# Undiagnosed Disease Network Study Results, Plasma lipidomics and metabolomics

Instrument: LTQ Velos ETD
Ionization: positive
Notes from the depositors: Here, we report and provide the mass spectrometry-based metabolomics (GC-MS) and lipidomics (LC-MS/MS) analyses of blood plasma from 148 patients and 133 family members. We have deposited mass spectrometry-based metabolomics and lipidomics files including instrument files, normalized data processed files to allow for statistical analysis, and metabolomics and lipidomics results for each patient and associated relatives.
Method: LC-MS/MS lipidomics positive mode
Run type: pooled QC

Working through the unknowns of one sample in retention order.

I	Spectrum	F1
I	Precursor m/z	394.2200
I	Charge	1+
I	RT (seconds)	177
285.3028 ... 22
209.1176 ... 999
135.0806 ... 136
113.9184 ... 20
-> Likely Bisphenol A bis(2,3-dihydroxypropyl) ether, CC(C)(c1ccc(OCC(O)CO)cc1)c1ccc(OCC(O)CO)cc1 (C21H28O6, [M+NH4]+). Class: Benzene and substituted derivatives. Estimated probability 0.84.
Annotated peaks: 209.1176 = C12H17O3+ (*C(C)(C)c1ccc(OCC(O)CO)cc1); 135.0806 = C9H11O+
Possible structures for C21H28O6 [M+NH4]+ (probability): Bisphenol A bis(2,3-dihydroxypropyl) ether, CC(C)(c1ccc(OCC(O)CO)cc1)c1ccc(OCC(O)CO)cc1 0.84; none of these 0.16

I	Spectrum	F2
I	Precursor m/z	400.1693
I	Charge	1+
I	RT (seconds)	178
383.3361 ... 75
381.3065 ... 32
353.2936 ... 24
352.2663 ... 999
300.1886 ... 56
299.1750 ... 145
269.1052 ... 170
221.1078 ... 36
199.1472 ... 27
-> Tentative composition C21H26N3O3S+. A better scan would help confirm this.

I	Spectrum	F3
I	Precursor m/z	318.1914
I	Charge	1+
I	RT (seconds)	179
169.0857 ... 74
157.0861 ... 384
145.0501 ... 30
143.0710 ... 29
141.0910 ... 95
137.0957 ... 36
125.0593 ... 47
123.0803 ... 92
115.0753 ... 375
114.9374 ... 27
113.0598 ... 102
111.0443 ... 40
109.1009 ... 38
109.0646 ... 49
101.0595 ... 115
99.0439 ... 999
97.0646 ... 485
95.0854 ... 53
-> C15H28NO6+; most likely C15H24O6 as [M+NH4]+. No structure assigned. Estimated probability 0.88.
Annotated peaks: 169.0857 = C9H13O3+ (C6H15NO3 lost); 157.0861 = C8H13O3+ (C7H15NO3 lost); 141.0910 = C8H13O2+ (C7H15NO4 lost); 125.0593 = C7H9O2+ (C8H19NO4 lost); 123.0803 = C8H11O+ (C7H17NO5 lost); 115.0753 = C6H11O2+; 113.0598 = C6H9O2+; 109.0646 = C7H9O+; 101.0595 = C5H9O2+; 99.0439 = C5H7O2+; 97.0646 = C6H9O+; 95.0854 = C7H11+
Possible structures for C15H24O6 [M+NH4]+ (probability): CC=COC1C(C2COC(C)(C)O2)OC2OC(C)(C)OC21 0.11; none of these 0.89

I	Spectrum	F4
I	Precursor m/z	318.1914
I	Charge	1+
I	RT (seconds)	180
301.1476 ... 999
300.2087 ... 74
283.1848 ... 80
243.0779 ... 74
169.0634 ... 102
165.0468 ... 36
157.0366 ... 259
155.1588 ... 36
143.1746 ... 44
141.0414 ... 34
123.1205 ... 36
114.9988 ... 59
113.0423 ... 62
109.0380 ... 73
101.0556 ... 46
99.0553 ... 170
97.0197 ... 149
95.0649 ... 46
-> The ion is C15H28NO6+. A better scan would help confirm this. Some main peaks are unassigned, so the spectrum may be mixed.

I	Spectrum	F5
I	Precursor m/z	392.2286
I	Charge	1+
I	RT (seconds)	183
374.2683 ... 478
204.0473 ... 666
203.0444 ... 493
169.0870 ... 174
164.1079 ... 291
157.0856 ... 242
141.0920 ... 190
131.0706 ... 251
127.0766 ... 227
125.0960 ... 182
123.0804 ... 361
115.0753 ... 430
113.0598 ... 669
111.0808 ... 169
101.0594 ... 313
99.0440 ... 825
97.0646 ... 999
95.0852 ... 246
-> Tentative composition C18H34NO8+. Estimated probability 0.64.
Annotated peaks: 164.1079 = C10H14NO+; 157.0856 = C8H13O3+; 141.0920 = C8H13O2+; 131.0706 = C6H11O3+; 125.0960 = C8H13O+; 123.0804 = C8H11O+; 115.0753 = C6H11O2+; 113.0598 = C6H9O2+; 111.0808 = C7H11O+; 101.0594 = C5H9O2+; 99.0440 = C5H7O2+; 97.0646 = C6H9O+; 95.0852 = C7H11+

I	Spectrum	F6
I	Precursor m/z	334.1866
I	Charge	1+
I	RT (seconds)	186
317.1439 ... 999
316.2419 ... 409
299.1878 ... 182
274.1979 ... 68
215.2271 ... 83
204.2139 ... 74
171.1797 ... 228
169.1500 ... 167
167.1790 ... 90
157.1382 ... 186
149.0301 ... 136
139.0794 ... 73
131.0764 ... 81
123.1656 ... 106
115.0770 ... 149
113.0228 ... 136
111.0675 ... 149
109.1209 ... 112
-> Tentative composition C15H28NO7+. A better scan would help confirm this.

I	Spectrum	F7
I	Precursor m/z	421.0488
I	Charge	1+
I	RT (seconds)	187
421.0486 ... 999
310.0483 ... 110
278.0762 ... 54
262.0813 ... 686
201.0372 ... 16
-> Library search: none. Candidate ion formulas, none certain: C13H17N4O8S2+ (score 0.09, explains 95%).

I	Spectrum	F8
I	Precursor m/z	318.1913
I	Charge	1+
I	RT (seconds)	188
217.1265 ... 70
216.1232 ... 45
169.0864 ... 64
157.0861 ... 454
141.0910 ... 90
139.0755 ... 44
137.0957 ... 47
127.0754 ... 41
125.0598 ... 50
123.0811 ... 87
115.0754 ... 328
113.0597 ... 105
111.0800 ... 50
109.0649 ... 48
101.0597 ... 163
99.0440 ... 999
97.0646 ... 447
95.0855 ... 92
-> C15H28NO6+; most likely C15H24O6 as [M+NH4]+. No structure assigned. Estimated probability 0.87.
Annotated peaks: 216.1232 = C10H18NO4+ (C5H10O2 lost); 169.0864 = C9H13O3+ (C6H15NO3 lost); 157.0861 = C8H13O3+ (C7H15NO3 lost); 141.0910 = C8H13O2+ (C7H15NO4 lost); 139.0755 = C8H11O2+ (C7H17NO4 lost); 137.0957 = C9H13O+ (C6H15NO5 lost); 127.0754 = C7H11O2+ (C8H17NO4 lost); 125.0598 = C7H9O2+ (C8H19NO4 lost); 123.0811 = C8H11O+ (C7H17NO5 lost); 115.0754 = C6H11O2+; 113.0597 = C6H9O2+; 111.0800 = C7H11O+; 109.0649 = C7H9O+; 101.0597 = C5H9O2+; 99.0440 = C5H7O2+; 97.0646 = C6H9O+; 95.0855 = C7H11+
Possible structures for C15H24O6 [M+NH4]+ (probability): CC=COC1C(C2COC(C)(C)O2)OC2OC(C)(C)OC21 0.11; none of these 0.89

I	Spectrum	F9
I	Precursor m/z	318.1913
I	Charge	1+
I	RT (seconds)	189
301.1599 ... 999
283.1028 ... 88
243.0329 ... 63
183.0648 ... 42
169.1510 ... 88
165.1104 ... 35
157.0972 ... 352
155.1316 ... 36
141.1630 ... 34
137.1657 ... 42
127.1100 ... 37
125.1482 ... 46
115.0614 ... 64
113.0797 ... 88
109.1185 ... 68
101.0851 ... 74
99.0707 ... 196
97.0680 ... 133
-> Tentative composition C15H28NO6+. A better scan would help confirm this. Some main peaks are unassigned, so the spectrum may be mixed.

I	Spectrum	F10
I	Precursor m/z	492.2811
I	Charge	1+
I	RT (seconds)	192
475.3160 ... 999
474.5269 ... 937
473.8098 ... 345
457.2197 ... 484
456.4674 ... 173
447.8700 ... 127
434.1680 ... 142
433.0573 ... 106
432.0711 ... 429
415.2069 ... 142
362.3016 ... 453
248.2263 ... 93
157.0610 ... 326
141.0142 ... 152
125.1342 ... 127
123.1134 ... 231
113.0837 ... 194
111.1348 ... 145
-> Tentative composition C23H42NO10+. A better scan would help confirm this.

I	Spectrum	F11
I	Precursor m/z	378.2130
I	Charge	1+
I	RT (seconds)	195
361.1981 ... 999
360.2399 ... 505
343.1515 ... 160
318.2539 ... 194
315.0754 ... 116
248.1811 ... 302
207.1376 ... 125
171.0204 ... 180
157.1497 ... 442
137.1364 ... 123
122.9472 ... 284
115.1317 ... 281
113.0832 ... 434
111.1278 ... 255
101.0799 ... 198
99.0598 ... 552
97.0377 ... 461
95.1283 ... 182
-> Tentative composition C17H32NO8+. A better scan would help confirm this. Some main peaks are unassigned, so the spectrum may be mixed.

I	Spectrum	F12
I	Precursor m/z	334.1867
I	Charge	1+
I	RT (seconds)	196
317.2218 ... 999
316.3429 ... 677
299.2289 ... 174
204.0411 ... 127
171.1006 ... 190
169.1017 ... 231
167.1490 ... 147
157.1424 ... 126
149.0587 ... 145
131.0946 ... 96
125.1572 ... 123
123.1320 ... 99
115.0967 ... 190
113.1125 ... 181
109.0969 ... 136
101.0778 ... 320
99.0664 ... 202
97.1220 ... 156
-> Tentative composition C15H28NO7+. A better scan would help confirm this. Some main peaks are unassigned, so the spectrum may be mixed.

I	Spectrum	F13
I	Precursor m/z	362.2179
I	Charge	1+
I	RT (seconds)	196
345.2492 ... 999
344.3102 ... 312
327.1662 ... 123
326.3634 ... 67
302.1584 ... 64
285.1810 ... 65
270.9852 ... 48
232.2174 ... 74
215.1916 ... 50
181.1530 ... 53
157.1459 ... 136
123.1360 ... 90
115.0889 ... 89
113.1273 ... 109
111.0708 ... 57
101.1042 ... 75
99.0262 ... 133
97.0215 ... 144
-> The ion is C17H32NO7+. A better scan would help confirm this.

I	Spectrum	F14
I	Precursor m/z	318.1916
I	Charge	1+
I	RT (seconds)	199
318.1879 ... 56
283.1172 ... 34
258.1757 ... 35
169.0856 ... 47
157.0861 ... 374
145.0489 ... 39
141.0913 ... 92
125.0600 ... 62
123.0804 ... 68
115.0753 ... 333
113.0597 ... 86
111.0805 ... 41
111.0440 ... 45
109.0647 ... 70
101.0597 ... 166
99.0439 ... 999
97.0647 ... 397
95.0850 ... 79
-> C15H28NO6+; most likely C15H24O6 as [M+NH4]+. No structure assigned. Estimated probability 0.88.
Annotated peaks: 318.1879 = C15H28NO6+ precursor; 169.0856 = C9H13O3+ (C6H15NO3 lost); 157.0861 = C8H13O3+ (C7H15NO3 lost); 141.0913 = C8H13O2+ (C7H15NO4 lost); 125.0600 = C7H9O2+ (C8H19NO4 lost); 123.0804 = C8H11O+ (C7H17NO5 lost); 115.0753 = C6H11O2+; 113.0597 = C6H9O2+; 111.0805 = C7H11O+; 111.0440 = C6H7O2+; 109.0647 = C7H9O+; 101.0597 = C5H9O2+; 99.0439 = C5H7O2+; 97.0647 = C6H9O+; 95.0850 = C7H11+
Possible structures for C15H24O6 [M+NH4]+ (probability): CC=COC1C(C2COC(C)(C)O2)OC2OC(C)(C)OC21 0.11; none of these 0.89

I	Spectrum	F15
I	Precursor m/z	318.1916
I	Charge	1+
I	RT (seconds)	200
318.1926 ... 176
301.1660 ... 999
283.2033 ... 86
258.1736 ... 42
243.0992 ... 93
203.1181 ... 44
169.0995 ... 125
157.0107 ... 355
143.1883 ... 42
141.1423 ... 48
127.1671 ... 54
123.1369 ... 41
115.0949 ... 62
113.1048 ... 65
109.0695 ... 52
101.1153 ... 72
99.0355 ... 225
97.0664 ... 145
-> Tentative composition C15H28NO6+. A better scan would help confirm this. Estimated probability 0.73.
Annotated peaks: 318.1926 = C15H28NO6+ precursor; 301.1660 = C15H25O6+ (NH3 lost)

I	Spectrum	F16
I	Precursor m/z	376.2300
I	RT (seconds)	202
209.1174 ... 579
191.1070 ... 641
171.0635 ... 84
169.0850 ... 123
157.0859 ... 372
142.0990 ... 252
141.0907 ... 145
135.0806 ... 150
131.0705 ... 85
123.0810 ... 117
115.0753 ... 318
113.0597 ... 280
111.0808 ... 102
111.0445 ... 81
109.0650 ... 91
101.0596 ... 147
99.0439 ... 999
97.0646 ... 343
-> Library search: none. Candidate ion formulas, none certain: C16H35NNaO7+ (score 0.76, explains 85%). The first would be C16H35NO7 as [M+Na]+. Under C16H35NNaO7+: main product ions: 191.1070 C12H15O2+, 171.0635 C6H12NaO4+, 157.0859 C8H13O3+, 141.0907 C8H13O2+, 135.0806 C9H11O+, 131.0705 C6H11O3+, 123.0810 C8H11O+, 115.0753 C6H11O2+, 113.0597 C6H9O2+, 111.0808 C7H11O+, 111.0445 C6H7O2+, 109.0650 C7H9O+, 101.0596 C5H9O2+, 99.0439 C5H7O2+, 97.0646 C6H9O+.

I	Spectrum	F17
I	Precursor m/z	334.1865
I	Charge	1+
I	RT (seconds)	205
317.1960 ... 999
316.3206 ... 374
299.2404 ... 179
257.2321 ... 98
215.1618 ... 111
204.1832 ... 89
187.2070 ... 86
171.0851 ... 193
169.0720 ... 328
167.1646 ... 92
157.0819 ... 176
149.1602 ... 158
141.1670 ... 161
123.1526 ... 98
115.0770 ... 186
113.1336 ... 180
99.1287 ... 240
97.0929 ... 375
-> Tentative composition C15H28NO7+. A better scan would help confirm this. Some main peaks are unassigned, so the spectrum may be mixed.

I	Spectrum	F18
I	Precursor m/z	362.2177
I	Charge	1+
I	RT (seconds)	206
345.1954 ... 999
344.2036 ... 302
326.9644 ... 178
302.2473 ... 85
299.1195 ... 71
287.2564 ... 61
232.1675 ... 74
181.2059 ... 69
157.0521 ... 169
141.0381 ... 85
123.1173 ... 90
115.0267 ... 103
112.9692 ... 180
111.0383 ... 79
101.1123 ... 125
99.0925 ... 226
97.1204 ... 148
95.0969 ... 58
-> The ion is C17H32NO7+. A better scan would help confirm this.

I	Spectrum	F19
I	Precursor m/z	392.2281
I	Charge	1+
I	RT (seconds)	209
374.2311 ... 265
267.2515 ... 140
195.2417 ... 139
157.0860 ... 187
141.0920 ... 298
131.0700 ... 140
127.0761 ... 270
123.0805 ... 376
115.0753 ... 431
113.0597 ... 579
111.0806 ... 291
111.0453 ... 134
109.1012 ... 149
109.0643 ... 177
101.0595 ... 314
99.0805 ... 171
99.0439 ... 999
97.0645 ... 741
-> Tentative composition C18H34NO8+. Estimated probability 0.64.
Annotated peaks: 157.0860 = C8H13O3+; 141.0920 = C8H13O2+; 131.0700 = C6H11O3+; 127.0761 = C7H11O2+; 123.0805 = C8H11O+; 115.0753 = C6H11O2+; 113.0597 = C6H9O2+; 111.0806 = C7H11O+; 109.1012 = C8H13+; 109.0643 = C7H9O+; 101.0595 = C5H9O2+; 99.0805 = C6H11O+; 99.0439 = C5H7O2+; 97.0645 = C6H9O+

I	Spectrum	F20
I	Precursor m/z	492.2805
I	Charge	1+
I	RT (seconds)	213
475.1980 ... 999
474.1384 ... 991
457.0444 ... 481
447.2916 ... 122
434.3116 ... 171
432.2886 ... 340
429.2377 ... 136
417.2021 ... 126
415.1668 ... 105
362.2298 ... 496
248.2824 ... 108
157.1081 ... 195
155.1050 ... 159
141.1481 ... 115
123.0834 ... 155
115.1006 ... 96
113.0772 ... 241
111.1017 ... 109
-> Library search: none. No formula scored well. By mass alone: 157.1081 C6H13N4O+.

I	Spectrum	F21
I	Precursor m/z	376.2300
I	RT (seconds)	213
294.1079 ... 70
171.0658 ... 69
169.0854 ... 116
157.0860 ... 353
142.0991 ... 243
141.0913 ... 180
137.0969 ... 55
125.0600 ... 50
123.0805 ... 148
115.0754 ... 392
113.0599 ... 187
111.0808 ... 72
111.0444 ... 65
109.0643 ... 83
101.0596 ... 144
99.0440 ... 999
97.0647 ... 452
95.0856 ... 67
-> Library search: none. Candidate ion formulas, none certain: C16H35NNaO7+ (score 0.73, explains 88%); C22H34NO2S+ (score 0.27, explains 73%). The first would be C16H35NO7 as [M+Na]+. Under C16H35NNaO7+: fragment formulas: 171.0658 C8H11O4+, 169.0854 C9H13O3+, 157.0860 C8H13O3+, 141.0913 C8H13O2+, 137.0969 C9H13O+, 125.0600 C7H9O2+, 123.0805 C8H11O+, 115.0754 C6H11O2+, 113.0599 C6H9O2+, 111.0808 C7H11O+, 111.0444 C6H7O2+, 109.0643 C7H9O+, 101.0596 C5H9O2+, 99.0440 C5H7O2+, 97.0647 C6H9O+, 95.0856 C7H11+.

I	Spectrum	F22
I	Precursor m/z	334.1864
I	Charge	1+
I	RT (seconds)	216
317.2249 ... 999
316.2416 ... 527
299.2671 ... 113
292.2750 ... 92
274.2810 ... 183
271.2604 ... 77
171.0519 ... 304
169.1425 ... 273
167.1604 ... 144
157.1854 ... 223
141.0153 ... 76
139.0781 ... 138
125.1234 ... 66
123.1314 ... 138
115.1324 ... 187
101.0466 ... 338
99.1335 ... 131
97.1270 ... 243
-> The ion is C15H28NO7+. A better scan would help confirm this. Some main peaks are unassigned, so the spectrum may be mixed.

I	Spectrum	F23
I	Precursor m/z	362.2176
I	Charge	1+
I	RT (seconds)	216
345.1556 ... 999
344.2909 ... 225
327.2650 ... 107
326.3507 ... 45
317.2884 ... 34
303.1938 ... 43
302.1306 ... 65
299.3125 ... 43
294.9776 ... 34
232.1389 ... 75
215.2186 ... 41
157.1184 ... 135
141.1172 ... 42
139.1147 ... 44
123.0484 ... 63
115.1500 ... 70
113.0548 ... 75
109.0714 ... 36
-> The ion is C17H32NO7+. A better scan would help confirm this. Some main peaks are unassigned, so the spectrum may be mixed.

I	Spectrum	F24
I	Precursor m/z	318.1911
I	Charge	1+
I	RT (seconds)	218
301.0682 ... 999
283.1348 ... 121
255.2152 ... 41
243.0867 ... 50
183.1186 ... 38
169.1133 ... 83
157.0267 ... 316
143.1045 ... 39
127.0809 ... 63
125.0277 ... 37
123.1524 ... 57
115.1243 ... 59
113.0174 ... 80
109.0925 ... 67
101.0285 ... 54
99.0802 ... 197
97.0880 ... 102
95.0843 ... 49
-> The ion is C15H28NO6+. A better scan would help confirm this. Some main peaks are unassigned, so the spectrum may be mixed.

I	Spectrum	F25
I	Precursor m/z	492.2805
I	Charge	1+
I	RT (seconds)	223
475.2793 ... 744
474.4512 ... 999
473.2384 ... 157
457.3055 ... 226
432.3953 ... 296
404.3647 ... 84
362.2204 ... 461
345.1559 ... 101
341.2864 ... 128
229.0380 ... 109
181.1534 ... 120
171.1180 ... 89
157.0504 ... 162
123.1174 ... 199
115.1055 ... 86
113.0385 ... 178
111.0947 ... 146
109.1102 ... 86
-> The ion is C23H42NO10+. A better scan would help confirm this.
